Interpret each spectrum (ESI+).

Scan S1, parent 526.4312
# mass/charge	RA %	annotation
57.0704	26.4	C4H9+
60.0377	1.9
69.0701	2.2
69.9119	2.0
71.0858	31.9	C5H11+
73.0287	17.2	C3H5O2+
80.9480	12.2
85.1013	22.5	C6H13+
87.0440	4.2	C4H7O2+
89.0597	100.0
133.0860	71.1
134.0893	2.7
162.0607	2.6
177.1125	18.1
178.1168	2.7
216.9242	2.3
221.1370	2.7
327.2022	17.4	C14H31O8+
383.8475	3.1
Best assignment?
Likely CCCCCCCCCCCCCOCCOCCOCCOCCOCCOCCOCCO or a close isomer (C27H56O8, [M+NH4]+). Class: Organooxygen compounds. Eluted at 5.0 min.
Possible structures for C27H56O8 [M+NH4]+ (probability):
- CCCCCCCCCCCCCOCCOCCOCCOCCOCCOCCOCCO, p=70%
- CC(C)CCCCCCCCCCOCCOCCOCCOCCOCCOCCOCCO, p=4%
- something else, p=26%

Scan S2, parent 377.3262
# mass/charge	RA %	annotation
53.9366	2.3
57.0705	23.9	C4H9+
71.0858	24.4	C5H11+
80.9480	16.2
85.1013	12.2	C6H13+
89.0598	58.2
90.0632	2.1
133.0859	20.5
151.0966	3.5
178.9506	2.6
195.1231	29.1	C8H19O5+
337.1044	100.0
Identity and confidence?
Ion formula C21H45O5+; adduct and structure open. Class: Organooxygen compounds. Eluted at 5.0 min.

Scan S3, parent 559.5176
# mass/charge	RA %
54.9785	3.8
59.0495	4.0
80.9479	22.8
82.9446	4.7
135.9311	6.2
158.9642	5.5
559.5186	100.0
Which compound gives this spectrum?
Ion formula C34H68N2NaO2+; adduct and structure open. This ion alone may not settle the call. Eluted at 5.0 min.

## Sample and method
Organism or sample type: Leptospira
Instrument: Q Exactive
Preparation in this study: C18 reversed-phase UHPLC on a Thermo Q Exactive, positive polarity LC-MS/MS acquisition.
Study design: Leptospira was grown in two media (EMJH and a second medium, MM) and sampled after different cultivation times to determine how long cultivation is needed to detect enough molecules by mass spectrometry. Runs include a solvent blank, a standard mix and resuspension samples.
Method: C18 RP-UHPLC Q Exactive positive mode
Keywords: Metabolomics, Leptospira
